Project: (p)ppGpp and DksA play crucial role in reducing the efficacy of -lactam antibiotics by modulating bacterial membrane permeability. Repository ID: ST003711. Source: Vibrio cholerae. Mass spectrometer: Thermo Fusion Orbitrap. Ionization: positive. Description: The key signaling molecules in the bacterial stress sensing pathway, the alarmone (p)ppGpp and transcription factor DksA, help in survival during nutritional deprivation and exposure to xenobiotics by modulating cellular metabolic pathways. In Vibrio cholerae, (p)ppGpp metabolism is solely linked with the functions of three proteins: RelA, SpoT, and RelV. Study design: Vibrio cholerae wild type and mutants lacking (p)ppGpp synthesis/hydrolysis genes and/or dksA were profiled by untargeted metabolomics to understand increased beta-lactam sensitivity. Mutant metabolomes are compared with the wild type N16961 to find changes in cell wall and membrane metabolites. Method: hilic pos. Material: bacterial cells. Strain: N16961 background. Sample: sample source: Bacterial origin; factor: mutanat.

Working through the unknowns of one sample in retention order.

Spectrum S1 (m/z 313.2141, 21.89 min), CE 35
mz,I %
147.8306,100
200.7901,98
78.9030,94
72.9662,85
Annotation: Composition C16H34KO3+; not identified further. This ion alone may not settle the call. Some main peaks are unassigned, so the spectrum may be mixed.

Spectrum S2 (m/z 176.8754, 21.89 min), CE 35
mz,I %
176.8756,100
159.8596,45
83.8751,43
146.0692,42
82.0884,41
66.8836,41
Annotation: Reads as inorganic or metal-containing ion. Estimated probability 0.65.

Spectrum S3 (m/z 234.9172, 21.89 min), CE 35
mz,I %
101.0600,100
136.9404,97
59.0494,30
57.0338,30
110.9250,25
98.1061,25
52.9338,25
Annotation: Losses from the precursor: H3PO4 to 136.9404. The spectrum may be mixed.

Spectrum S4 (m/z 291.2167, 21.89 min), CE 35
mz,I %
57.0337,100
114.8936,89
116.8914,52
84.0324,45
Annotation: Best ion formula, uncertain: C15H31O5+. A better scan would help confirm this. Some main peaks are unassigned, so the spectrum may be mixed.

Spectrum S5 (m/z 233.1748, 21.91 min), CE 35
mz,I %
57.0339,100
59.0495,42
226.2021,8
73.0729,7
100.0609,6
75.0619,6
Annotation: Best ion formula, uncertain: C12H25O4+. Estimated probability 0.88.
Candidates, with the chance of each: 3-[3-(3-prop-2-enoxypropoxy)propoxy]propan-1-ol, C=CCOCCCOCCCOCCCO as [M+H]+, p=0.11; Tetrapropylene glycol, CC(O)COC(C)COC(C)COC(C)CO as [M+H-H2O]+, p=0.05; not listed, p=0.84
Assigned peaks: 59.0495: C3H7O+ loss of C9H18O3; 57.0339: C3H5O+ loss of C9H20O3

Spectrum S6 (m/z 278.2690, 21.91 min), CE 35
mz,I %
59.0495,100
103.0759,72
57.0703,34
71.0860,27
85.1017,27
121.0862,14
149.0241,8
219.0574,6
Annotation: [M+NH4]+ of C15H32O3; a weak lead is 1-[2-(2-methoxyethoxy)ethoxy]decane, CCCCCCCCCCOCCOCCOC or something close to it. Class: Organooxygen compounds. Estimated probability 0.52.
Candidates for C15H32O3 [M+NH4]+, with the chance of each: 1-[2-(2-methoxyethoxy)ethoxy]decane, CCCCCCCCCCOCCOCCOC, p=0.52; 2-(1-decoxypropan-2-yloxy)ethanol, CCCCCCCCCCOCC(C)OCCO, p=0.04; not listed, p=0.44
Assigned peaks: 121.0862: C5H13O3+ loss of C10H23N; 103.0759: C5H11O2+ loss of C10H25NO; 85.1017: C6H13+ loss of C9H23NO3; 71.0860: C5H11+; 59.0495: C3H7O+; 57.0703: C4H9+

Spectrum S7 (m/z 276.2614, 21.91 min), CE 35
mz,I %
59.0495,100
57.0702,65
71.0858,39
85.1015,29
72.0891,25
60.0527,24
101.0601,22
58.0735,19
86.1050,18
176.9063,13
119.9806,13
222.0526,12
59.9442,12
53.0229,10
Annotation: C16H35O3+; most likely C16H34O3 as [M+H]+. No structure assigned. The selected precursor is its M+1 isotope peak. Estimated probability 0.92.

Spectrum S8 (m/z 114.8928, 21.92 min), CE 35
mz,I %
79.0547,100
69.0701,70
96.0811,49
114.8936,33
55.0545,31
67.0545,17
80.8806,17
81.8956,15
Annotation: No confident match or formula.
